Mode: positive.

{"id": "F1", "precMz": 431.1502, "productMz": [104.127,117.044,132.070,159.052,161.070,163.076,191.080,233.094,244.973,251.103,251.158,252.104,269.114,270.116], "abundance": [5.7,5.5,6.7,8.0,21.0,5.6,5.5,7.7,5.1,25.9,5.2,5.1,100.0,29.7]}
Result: No annotation. Observed at 25 s.

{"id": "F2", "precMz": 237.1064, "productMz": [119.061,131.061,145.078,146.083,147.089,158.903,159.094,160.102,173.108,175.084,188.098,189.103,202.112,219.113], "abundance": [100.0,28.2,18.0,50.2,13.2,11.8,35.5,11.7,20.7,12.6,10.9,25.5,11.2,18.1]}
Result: Precursor loses CH4S to 189.103. Candidate ion formulas, none certain: C12H17N2OS+ 0.14. Observed at 29 s.

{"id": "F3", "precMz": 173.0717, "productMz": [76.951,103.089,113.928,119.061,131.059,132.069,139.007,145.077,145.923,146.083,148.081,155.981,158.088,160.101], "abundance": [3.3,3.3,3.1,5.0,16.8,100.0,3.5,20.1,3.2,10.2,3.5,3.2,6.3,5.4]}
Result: Precursor loses CO to 145.077. Candidate ion formulas, none certain: C10H9N2O+ 0.55. The first would be C10H8N2O as [M+H]+. Observed at 31 s.

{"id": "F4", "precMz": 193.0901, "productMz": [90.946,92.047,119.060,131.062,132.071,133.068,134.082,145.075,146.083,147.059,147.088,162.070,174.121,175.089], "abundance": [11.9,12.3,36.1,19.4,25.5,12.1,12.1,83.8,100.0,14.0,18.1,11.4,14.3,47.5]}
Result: Precursor loses C2H4O2 to 133.068. Observed at 32 s.

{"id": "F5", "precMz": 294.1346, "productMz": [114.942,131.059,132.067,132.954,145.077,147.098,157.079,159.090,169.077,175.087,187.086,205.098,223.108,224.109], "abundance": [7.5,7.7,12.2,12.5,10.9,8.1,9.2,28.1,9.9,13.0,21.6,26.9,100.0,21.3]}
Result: Unassigned. Observed at 38 s.

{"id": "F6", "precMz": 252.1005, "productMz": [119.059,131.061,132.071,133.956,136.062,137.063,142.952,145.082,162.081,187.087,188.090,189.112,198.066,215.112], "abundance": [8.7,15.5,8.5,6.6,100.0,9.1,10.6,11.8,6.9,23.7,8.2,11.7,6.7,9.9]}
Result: Candidate ion formulas, none certain: C8H18N3O4S+ 0.10. Observed at 38 s.

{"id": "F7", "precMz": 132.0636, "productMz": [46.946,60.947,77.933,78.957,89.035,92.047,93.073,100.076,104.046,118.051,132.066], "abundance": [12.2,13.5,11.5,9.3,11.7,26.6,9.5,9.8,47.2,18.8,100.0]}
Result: Candidate ion formulas, none certain: C5H10NO3+ 0.18. Observed at 43 s.

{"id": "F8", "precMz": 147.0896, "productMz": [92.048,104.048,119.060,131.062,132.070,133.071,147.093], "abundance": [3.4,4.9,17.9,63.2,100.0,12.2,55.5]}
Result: [M+H]+ of C9H10N2; best candidate, uncertain: 2-Ethylbenzimidazole, CCc1nc2ccccc2[nH]1. (p = 0.64). Observed at 45 s.
Chance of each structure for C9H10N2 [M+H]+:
- 2-Ethylbenzimidazole, CCc1nc2ccccc2[nH]1, p=64%
- something else, p=36%

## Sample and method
Acquired on: impact
Method: injection 10 uL
Extract: aerosol headspace collection
Material: sea spray aerosol
Title: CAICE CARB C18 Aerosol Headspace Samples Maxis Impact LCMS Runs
Keywords: CAICE
